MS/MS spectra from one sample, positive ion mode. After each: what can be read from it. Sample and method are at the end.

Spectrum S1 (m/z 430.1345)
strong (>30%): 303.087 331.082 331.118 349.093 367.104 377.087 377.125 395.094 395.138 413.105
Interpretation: Likely formula C18H20O11 ([M+NH4]+, ion C18H24NO11+). Confidence 0.97. Eluted at 72 s.

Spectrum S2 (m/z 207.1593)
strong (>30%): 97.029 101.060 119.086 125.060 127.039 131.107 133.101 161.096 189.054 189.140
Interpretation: Low-mass fragments fit 131.107 C7H15O2+. Eluted at 73 s.

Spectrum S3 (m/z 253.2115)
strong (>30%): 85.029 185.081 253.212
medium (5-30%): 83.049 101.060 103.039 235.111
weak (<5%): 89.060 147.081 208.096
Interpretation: Unknown. Eluted at 74 s.

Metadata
Source given for the study: environmental samples
Acquired on: Q Exactive
Study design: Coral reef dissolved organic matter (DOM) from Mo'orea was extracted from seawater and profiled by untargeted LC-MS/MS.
Material: seawater DOM (PPL extract)
Method: Q Exactive LC-MS/MS, PPL extract
Setting: coral reef, Mo'orea
Study: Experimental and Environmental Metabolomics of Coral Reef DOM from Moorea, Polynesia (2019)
